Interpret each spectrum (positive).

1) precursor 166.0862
# large, above 15% of base peak
120.081 [C8H10N+ (loss of CH2O2)]	124.087
# small, below 15%
53.996	120.020
Ion C9H12NO2+, likely [M+H]+ of C9H11NO2; structure open. RT = 67 s CE 40.
Possible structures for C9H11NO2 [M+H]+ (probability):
Phenylalanine, NC(Cc1ccccc1)C(=O)O: 0.27
something else: 0.73

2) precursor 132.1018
# large, above 15% of base peak
86.096 [C5H12N+ (loss of CH2O2)]
# small, below 15%
69.070 [C5H9+ (loss of CH5NO2)]
Ion C6H14NO2+, likely [M+H]+ of C6H13NO2; structure open. RT = 88 s CE 40.
Possible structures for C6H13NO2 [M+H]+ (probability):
Leucine, CC(C)CC(N)C(=O)O: 0.34
Isoleucine, CCC(C)C(N)C(=O)O: 0.08
Norleucine, CCCCC(N)C(=O)O: 0.04
something else: 0.54

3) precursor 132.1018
# large, above 15% of base peak
86.096 [C5H12N+ (loss of CH2O2)]
# small, below 15%
69.070 [C5H9+ (loss of CH5NO2)]
Ion C6H14NO2+, likely [M+H]+ of C6H13NO2; structure open. RT = 39 s CE 40.
Possible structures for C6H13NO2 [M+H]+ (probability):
Leucine, CC(C)CC(N)C(=O)O: 0.34
Isoleucine, CCC(C)C(N)C(=O)O: 0.07
Norleucine, CCCCC(N)C(=O)O: 0.04
something else: 0.55

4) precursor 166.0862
# large, above 15% of base peak
120.081 [C8H10N+ (loss of CH2O2)]	124.087
# small, below 15%
101.956
Ion C9H12NO2+, likely [M+H]+ of C9H11NO2; structure open. RT = 30 s CE 40.
Possible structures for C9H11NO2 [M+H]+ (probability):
Phenylalanine, NC(Cc1ccccc1)C(=O)O: 0.13
something else: 0.87

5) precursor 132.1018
# large, above 15% of base peak
86.096 [C5H12N+ (loss of CH2O2)]
# small, below 15%
69.070 [C5H9+ (loss of CH5NO2)]
Tentatively Isoleucine, CCC(C)C(N)C(=O)O or a related isomer (C6H13NO2, [M+H]+). Likely class: Carboxylic acids and derivatives. RT = 76 s CE 40.
Possible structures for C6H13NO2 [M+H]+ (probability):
Isoleucine, CCC(C)C(N)C(=O)O: 0.32
Leucine, CC(C)CC(N)C(=O)O: 0.09
Norleucine, CCCCC(N)C(=O)O: 0.03
something else: 0.56

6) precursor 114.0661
# large, above 15% of base peak
114.066 [C4H8N3O+ (precursor)]
# small, below 15%
84.909	86.071 [C3H8N3+ (loss of CO)]
[M+H]+ of C4H7N3O; best candidate, uncertain: Creatinine, CN1CC(=O)NC1=N. A better scan would help confirm this. RT = 58 s CE 40.
Possible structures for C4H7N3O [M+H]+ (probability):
Creatinine, CN1CC(=O)NC1=N: 0.55
something else: 0.45

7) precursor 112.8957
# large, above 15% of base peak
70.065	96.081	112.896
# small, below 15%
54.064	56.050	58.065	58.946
No annotation. RT = 33 s CE 40.

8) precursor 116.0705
# large, above 15% of base peak
70.065 [C4H8N+ (loss of CH2O2)]	116.071 [C5H10NO2+ (precursor)]
[M+H]+ of C5H9NO2; best candidate, uncertain: Proline, O=C(O)C1CCCN1. RT = 102 s CE 40.
Possible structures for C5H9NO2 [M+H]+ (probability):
Proline, O=C(O)C1CCCN1: 0.59
something else: 0.41

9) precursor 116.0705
# large, above 15% of base peak
70.065 [C4H8N+ (loss of CH2O2)]	116.071 [C5H10NO2+ (precursor)]
# small, below 15%
58.066	72.081 [C4H10N+ (loss of CO2)]
Ion C5H10NO2+, likely [M+H]+ of C5H9NO2; structure open. Likely class: Carboxylic acids and derivatives. RT = 41 s CE 40.
Possible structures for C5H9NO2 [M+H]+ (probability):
Proline, O=C(O)C1CCCN1: 0.34
Allylglycine, C=CCC(N)C(=O)O: 0.03
something else: 0.63

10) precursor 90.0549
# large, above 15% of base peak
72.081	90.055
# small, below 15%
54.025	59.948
Best ion formula, uncertain: C3H8NO2+. Some main peaks are unassigned, so the spectrum may be mixed. RT = 65 s CE 40.

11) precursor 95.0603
# large, above 15% of base peak
54.034 [C3H4N+ (loss of C2H3N)]	95.061 [C5H7N2+ (precursor)]
# small, below 15%
50.932
The ion is C5H7N2+. A better scan would help confirm this. RT = 10 s CE 40.

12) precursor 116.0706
# large, above 15% of base peak
70.065 [C4H8N+ (loss of CH2O2)]	116.071 [C5H10NO2+ (precursor)]
# small, below 15%
58.065 [C3H8N+ (loss of C2H2O2)]	72.081
Ion C5H10NO2+, likely [M+H]+ of C5H9NO2; structure open. RT = 53 s CE 40.
Possible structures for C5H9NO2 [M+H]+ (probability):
Proline, O=C(O)C1CCCN1: 0.34
Allylglycine, C=CCC(N)C(=O)O: 0.03
something else: 0.63

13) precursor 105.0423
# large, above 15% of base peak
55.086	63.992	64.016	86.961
Best ion formula, uncertain: C4H6N2Na+. Some main peaks are unassigned, so the spectrum may be mixed. RT = 68 s CE 40.

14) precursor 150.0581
# large, above 15% of base peak
56.050 [C3H6N+ (loss of C2H6O2S)]	61.011 [C2H5S+ (loss of C3H7NO2)]	67.893	72.957	85.025	104.053 [C4H10NS+ (loss of CH2O2)]
[M+H]+ of C5H11NO2S; best candidate, uncertain: Methionine, CSCCC(N)C(=O)O. RT = 45 s CE 40.
Possible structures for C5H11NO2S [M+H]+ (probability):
Methionine, CSCCC(N)C(=O)O: 0.56
1-(dioxiran-3-yl)-3-methylsulfanylpropan-1-amine, CSCCC(N)C1OO1: 0.04
something else: 0.40

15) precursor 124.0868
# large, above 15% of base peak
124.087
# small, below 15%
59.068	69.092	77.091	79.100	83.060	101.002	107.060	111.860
The ion is C6H10N3+. RT = 70 s CE 40.

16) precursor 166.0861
# large, above 15% of base peak
120.081 [C8H10N+ (loss of CH2O2)]	124.087
# small, below 15%
59.080	120.919
Ion C9H12NO2+, likely [M+H]+ of C9H11NO2; structure open. RT = 6 s CE 40.
Possible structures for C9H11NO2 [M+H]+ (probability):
Phenylalanine, NC(Cc1ccccc1)C(=O)O: 0.27
something else: 0.73

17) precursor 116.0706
# large, above 15% of base peak
70.065 [C4H8N+ (loss of CH2O2)]	116.071 [C5H10NO2+ (precursor)]
# small, below 15%
58.065 [C3H8N+ (loss of C2H2O2)]
Ion C5H10NO2+, likely [M+H]+ of C5H9NO2; structure open. Likely class: Carboxylic acids and derivatives. RT = 65 s CE 40.
Possible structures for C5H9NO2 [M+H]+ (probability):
Proline, O=C(O)C1CCCN1: 0.34
Allylglycine, C=CCC(N)C(=O)O: 0.03
something else: 0.63

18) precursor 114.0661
# large, above 15% of base peak
114.066 [C4H8N3O+ (precursor)]
# small, below 15%
72.044 [C3H6NO+ (loss of CH2N2)]	86.071 [C3H8N3+ (loss of CO)]
Likely Creatinine, CN1CC(=O)NC1=N (C4H7N3O, [M+H]+). RT = 94 s CE 40.
Possible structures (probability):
Creatinine, CN1CC(=O)NC1=N as [M+H]+: 0.71
Creatine, CN(CC(=O)O)C(=N)N as [M+H-H2O]+: 0.05
something else: 0.24

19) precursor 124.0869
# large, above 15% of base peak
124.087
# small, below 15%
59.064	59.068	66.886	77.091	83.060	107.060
The ion is C6H10N3+. RT = 87 s CE 40.

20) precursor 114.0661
# large, above 15% of base peak
114.066 [C4H8N3O+ (precursor)]
# small, below 15%
54.055	72.044 [C3H6NO+ (loss of CH2N2)]	86.071 [C3H8N3+ (loss of CO)]
Ion C4H8N3O+, likely [M+H]+ of C4H7N3O; structure open. RT = 70 s CE 40.
Possible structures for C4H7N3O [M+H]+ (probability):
Creatinine, CN1CC(=O)NC1=N: 0.27
something else: 0.73

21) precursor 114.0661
# large, above 15% of base peak
114.066 [C4H8N3O+ (precursor)]
# small, below 15%
72.044 [C3H6NO+ (loss of CH2N2)]	86.071 [C3H8N3+ (loss of CO)]
Likely Creatinine, CN1CC(=O)NC1=N (C4H7N3O, [M+H]+). RT = 107 s CE 40.
Possible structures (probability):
Creatinine, CN1CC(=O)NC1=N as [M+H]+: 0.71
Creatine, CN(CC(=O)O)C(=N)N as [M+H-H2O]+: 0.05
something else: 0.24

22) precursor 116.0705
# large, above 15% of base peak
70.065 [C4H8N+ (loss of CH2O2)]	116.071 [C5H10NO2+ (precursor)]
# small, below 15%
58.065 [C3H8N+ (loss of C2H2O2)]	72.081 [C4H10N+ (loss of CO2)]
Ion C5H10NO2+, likely [M+H]+ of C5H9NO2; structure open. RT = 29 s CE 40.
Possible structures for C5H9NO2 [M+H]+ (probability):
Proline, O=C(O)C1CCCN1: 0.34
Allylglycine, C=CCC(N)C(=O)O: 0.03
something else: 0.63

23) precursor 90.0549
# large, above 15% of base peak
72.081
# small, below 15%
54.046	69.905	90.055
Best ion formula, uncertain: C3H8NO2+. Some main peaks are unassigned, so the spectrum may be mixed. RT = 78 s CE 40.

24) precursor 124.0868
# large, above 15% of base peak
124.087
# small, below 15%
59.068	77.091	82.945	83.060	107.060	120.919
The ion is C6H10N3+. RT = 111 s CE 40.

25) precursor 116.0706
# large, above 15% of base peak
70.065 [C4H8N+ (loss of CH2O2)]	72.081 [C4H10N+ (loss of CO2)]	116.071 [C5H10NO2+ (precursor)]
# small, below 15%
58.065 [C3H8N+ (loss of C2H2O2)]
Ion C5H10NO2+, likely [M+H]+ of C5H9NO2; structure open. Likely class: Carboxylic acids and derivatives. RT = 17 s CE 40.
Possible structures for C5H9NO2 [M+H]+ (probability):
Proline, O=C(O)C1CCCN1: 0.34
something else: 0.66

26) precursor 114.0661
# large, above 15% of base peak
114.066 [C4H8N3O+ (precursor)]
# small, below 15%
72.044 [C3H6NO+ (loss of CH2N2)]	86.071 [C3H8N3+ (loss of CO)]	104.081
Likely Creatinine, CN1CC(=O)NC1=N (C4H7N3O, [M+H]+). RT = 46 s CE 40.
Possible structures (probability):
Creatinine, CN1CC(=O)NC1=N as [M+H]+: 0.71
Creatine, CN(CC(=O)O)C(=N)N as [M+H-H2O]+: 0.05
something else: 0.24

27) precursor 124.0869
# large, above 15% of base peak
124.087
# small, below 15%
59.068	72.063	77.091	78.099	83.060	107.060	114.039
The ion is C6H10N3+. RT = 99 s CE 40.

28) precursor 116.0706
# large, above 15% of base peak
70.065 [C4H8N+ (loss of CH2O2)]	116.071 [C5H10NO2+ (precursor)]
# small, below 15%
58.065
Ion C5H10NO2+, likely [M+H]+ of C5H9NO2; structure open. RT = 78 s CE 40.
Possible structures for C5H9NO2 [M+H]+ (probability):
Proline, O=C(O)C1CCCN1: 0.34
something else: 0.66

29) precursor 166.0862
# large, above 15% of base peak
120.081 [C8H10N+ phenylalanine immonium]	124.087
# small, below 15%
51.900	80.894	120.020	131.049 [C9H7O+ (loss of H2O + NH3)]	143.036
Likely Phenylalanine, NC(Cc1ccccc1)C(=O)O (C9H11NO2, [M+H]+). RT = 42 s CE 40.
Possible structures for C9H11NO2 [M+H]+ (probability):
Phenylalanine, NC(Cc1ccccc1)C(=O)O: 0.71
something else: 0.29

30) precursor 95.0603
# large, above 15% of base peak
54.034 [C3H4N+ (loss of C2H3N)]	95.060 [C5H7N2+ (precursor)]
# small, below 15%
63.032
The ion is C5H7N2+. A better scan would help confirm this. RT = 84 s CE 40.

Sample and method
Species: Mus musculus
Mass spectrometer: Thermo Q Exactive Orbitrap
Study design: Tests whether myeloid arginase-1 activity drives arginine depletion in the pancreatic tumor microenvironment. Orthotopic pancreatic tumors were grown in myeloid Arg1 knockout mice versus floxed controls, or in mice given the arginase inhibitor CB-1158 versus vehicle. Amino acids in tumor interstitial fluid were measured.
Time: 2 hours after treatment
Treatment: arginase inhibitor CB-1158
Dose: 100 mg/kg
Material: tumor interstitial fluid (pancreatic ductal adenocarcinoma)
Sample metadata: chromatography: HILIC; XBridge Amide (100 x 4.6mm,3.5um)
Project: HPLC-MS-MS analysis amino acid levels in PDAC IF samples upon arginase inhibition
